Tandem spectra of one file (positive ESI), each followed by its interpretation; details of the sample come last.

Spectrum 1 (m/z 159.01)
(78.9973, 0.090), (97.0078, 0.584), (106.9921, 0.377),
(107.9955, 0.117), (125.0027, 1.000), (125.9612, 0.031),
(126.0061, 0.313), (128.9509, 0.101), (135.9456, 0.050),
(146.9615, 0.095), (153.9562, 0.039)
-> Probably not a sample metabolite as such: calcium adduct ion, CaC6H5N3+. Retention 3.6 min.

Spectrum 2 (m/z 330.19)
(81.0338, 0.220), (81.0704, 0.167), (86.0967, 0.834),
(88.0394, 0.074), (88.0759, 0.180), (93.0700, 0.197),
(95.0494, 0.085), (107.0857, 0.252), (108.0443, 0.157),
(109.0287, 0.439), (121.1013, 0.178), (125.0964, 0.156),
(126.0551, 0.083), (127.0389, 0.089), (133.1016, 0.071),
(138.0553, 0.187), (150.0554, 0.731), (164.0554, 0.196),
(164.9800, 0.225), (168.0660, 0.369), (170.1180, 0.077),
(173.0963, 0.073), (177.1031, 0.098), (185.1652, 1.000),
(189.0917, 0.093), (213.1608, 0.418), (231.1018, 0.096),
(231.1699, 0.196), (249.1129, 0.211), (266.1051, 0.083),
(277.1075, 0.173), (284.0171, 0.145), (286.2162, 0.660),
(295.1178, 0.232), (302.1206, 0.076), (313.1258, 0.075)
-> Fragments with one fitting formula: 170.1180 C9H16NO2+, 168.0660 C8H10NO3+, 138.0553 C7H8NO2+, 133.1016 C10H13+, 126.0551 C6H8NO2+, 125.0964 C8H13O+, 121.1013 C9H13+, 109.0287 C6H5O2+, 107.0857 C8H11+, 95.0494 C6H7O+, 93.0700 C7H9+, 88.0759 C4H10NO+, 88.0394 C3H6NO2+, 86.0967 C5H12N+, 81.0704 C6H9+, 81.0338 C5H5O+. Possible markers: 86.0967 (leucine or isoleucine immonium). Retention 3.7 min.

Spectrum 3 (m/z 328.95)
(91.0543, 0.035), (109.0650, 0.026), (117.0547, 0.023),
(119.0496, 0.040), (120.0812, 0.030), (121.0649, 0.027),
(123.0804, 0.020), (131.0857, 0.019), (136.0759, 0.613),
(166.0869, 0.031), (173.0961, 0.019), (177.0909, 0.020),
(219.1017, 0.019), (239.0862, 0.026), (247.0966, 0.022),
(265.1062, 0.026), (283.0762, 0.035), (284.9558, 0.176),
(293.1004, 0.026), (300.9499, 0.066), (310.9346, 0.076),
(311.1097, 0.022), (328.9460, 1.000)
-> Fragments with one fitting formula: 91.0543 C7H7+. Retention 3.8 min.

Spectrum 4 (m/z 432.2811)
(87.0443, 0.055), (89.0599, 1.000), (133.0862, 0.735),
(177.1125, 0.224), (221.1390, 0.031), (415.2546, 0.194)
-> Fragments with one fitting formula: 133.0862 C6H13O3+, 89.0599 C4H9O2+, 87.0443 C4H7O2+. Possible markers: 133.0862 (polyethylene glycol unit), 89.0599 (polyethylene glycol unit). Retention 3.8 min.

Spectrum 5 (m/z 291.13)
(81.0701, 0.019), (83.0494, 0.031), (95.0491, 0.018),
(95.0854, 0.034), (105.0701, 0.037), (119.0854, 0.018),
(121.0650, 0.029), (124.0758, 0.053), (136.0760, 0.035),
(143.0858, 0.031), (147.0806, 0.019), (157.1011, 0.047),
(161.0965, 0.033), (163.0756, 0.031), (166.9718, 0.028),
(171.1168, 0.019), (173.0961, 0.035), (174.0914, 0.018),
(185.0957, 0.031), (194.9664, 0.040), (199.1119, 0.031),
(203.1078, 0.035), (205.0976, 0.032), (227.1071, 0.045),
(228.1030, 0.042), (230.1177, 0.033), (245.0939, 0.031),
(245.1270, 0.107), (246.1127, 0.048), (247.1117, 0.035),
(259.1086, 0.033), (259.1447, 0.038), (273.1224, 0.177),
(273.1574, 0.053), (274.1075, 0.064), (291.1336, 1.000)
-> Fragments with one fitting formula: 136.0760 C8H10NO+, 124.0758 C7H10NO+, 121.0650 C8H9O+, 119.0854 C9H11+, 105.0701 C8H9+, 95.0854 C7H11+, 83.0494 C5H7O+, 81.0701 C6H9+. Possible markers: 136.0760 (tyrosine immonium). Retention 3.7 min.

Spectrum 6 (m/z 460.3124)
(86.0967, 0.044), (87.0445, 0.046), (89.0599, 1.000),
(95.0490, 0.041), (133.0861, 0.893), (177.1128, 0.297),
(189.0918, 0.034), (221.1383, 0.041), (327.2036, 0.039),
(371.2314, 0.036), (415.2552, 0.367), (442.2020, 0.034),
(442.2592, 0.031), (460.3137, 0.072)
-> Fragments with one fitting formula: 133.0861 C6H13O3+, 89.0599 C4H9O2+. Possible markers: 133.0861 (polyethylene glycol unit), 89.0599 (polyethylene glycol unit). Retention 3.8 min.

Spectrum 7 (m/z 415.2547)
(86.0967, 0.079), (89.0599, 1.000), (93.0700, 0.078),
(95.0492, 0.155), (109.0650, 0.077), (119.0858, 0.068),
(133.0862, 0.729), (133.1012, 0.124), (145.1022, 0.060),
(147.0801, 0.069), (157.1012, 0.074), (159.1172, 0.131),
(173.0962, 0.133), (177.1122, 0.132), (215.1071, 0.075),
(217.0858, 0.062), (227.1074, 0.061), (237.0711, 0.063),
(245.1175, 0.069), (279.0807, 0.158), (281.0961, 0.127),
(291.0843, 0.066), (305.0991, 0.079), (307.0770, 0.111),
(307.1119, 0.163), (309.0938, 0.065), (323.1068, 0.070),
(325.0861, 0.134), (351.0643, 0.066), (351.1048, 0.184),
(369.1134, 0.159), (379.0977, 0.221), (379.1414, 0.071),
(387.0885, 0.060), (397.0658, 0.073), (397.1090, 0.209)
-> Fragments with one fitting formula: 159.1172 C12H15+, 157.1012 C12H13+, 133.1012 C10H13+, 133.0862 C6H13O3+, 119.0858 C9H11+, 109.0650 C7H9O+, 93.0700 C7H9+, 89.0599 C4H9O2+, 86.0967 C5H12N+. Possible markers: 133.0862 (polyethylene glycol unit), 89.0599 (polyethylene glycol unit). Retention 3.8 min.

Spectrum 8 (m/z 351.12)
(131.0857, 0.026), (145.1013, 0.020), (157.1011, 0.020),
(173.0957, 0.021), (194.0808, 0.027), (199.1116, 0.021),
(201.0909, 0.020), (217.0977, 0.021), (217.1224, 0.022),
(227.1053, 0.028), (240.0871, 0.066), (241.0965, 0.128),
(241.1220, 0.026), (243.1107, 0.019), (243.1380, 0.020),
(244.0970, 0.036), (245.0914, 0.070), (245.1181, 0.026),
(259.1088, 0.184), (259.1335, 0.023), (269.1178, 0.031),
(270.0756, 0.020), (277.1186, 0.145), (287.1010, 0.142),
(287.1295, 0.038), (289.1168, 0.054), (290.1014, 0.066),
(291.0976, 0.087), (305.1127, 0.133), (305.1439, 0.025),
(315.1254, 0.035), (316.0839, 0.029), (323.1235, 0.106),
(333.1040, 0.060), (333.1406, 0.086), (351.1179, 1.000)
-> Fragments with one fitting formula: 157.1011 C12H13+, 145.1013 C11H13+, 131.0857 C10H11+. Retention 3.8 min.

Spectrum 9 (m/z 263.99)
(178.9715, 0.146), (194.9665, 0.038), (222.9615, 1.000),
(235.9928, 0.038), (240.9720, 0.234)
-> Reads as inorganic or metal-containing ion. Retention 3.7 min.

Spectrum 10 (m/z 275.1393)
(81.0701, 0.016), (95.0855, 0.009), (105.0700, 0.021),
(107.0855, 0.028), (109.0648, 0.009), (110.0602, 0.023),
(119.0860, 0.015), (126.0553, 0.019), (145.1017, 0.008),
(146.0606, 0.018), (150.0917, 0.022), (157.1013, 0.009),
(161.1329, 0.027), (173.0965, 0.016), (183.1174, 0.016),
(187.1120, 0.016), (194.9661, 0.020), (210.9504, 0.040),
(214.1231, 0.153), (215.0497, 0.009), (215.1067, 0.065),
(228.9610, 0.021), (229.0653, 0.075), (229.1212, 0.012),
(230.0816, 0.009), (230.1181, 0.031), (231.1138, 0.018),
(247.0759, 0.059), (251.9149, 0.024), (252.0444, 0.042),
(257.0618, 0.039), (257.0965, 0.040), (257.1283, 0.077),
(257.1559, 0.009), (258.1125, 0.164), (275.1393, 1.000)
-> Fragments with one fitting formula: 161.1329 C12H17+, 157.1013 C12H13+, 150.0917 C9H12NO+, 145.1017 C11H13+, 126.0553 C6H8NO2+, 119.0860 C9H11+, 110.0602 C6H8NO+, 107.0855 C8H11+, 105.0700 C8H9+, 95.0855 C7H11+, 81.0701 C6H9+. Retention 3.8 min.

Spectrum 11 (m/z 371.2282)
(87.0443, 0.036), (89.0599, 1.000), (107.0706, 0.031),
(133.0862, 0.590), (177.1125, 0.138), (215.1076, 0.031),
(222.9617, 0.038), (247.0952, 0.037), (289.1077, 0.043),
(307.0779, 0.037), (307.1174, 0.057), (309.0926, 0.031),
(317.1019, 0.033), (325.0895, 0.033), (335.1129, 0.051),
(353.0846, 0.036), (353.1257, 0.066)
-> Fragments with one fitting formula: 133.0862 C6H13O3+, 89.0599 C4H9O2+. Possible markers: 133.0862 (polyethylene glycol unit), 89.0599 (polyethylene glycol unit). Retention 3.6 min.

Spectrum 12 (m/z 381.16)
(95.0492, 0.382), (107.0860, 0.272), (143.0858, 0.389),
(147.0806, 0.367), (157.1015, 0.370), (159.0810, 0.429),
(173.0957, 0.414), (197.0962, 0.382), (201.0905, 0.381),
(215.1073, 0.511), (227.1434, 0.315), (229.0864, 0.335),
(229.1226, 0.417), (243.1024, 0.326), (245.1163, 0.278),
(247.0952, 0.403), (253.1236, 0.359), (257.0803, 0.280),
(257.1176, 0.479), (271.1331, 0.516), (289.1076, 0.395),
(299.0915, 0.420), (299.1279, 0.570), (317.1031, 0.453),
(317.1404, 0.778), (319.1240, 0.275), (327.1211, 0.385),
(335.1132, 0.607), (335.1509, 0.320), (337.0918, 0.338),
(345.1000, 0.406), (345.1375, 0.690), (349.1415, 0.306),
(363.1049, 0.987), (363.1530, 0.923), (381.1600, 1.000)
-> Fragments with one fitting formula: 157.1015 C12H13+, 143.0858 C11H11+, 107.0860 C8H11+, 95.0492 C6H7O+. Retention 3.7 min.

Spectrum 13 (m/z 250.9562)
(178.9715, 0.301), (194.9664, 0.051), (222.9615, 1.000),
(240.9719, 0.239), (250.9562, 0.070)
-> Reads as inorganic or metal-containing ion. Retention 3.6 min.

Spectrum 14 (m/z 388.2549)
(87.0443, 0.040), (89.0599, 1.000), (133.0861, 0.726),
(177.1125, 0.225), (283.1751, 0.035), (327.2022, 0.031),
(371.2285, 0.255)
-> Fragments with one fitting formula: 133.0861 C6H13O3+, 89.0599 C4H9O2+. Possible markers: 133.0861 (polyethylene glycol unit), 89.0599 (polyethylene glycol unit). Retention 3.6 min.

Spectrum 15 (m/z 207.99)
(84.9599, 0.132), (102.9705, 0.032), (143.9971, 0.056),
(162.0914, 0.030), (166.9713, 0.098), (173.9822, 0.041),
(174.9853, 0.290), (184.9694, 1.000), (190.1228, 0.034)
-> Reads as inorganic or metal-containing ion. Retention 3.6 min.

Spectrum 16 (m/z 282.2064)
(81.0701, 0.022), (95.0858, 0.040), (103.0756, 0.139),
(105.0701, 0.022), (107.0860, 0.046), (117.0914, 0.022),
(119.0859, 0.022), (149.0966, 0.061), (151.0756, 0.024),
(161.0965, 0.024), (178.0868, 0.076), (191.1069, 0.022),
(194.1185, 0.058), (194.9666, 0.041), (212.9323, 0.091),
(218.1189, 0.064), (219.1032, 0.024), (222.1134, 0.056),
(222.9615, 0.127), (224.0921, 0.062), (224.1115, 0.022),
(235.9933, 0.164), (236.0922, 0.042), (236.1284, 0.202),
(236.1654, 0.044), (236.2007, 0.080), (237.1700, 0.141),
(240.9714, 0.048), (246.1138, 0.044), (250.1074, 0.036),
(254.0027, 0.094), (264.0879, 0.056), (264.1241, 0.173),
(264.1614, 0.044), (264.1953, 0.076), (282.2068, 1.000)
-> Fragments with one fitting formula: 149.0966 C10H13O+, 119.0859 C9H11+, 117.0914 C6H13O2+, 107.0860 C8H11+, 105.0701 C8H9+, 103.0756 C5H11O2+, 95.0858 C7H11+, 81.0701 C6H9+. Retention 3.9 min.

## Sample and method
Species named by the depositors: Pseudonitzschia
Instrument: Q-Exactive
Study design: Untargeted metabolomics of dissolved organic matter from cultures of five Pseudo-nitzschia species and from coastal seawater samples. Cultures were sampled as filtered (DOM) or unfiltered material, alongside culture medium and procedure blanks.
Material: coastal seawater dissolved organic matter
Extract: unfiltered
Setting: coastal seawater site
Project: Pseudonitzschia Metabolomes
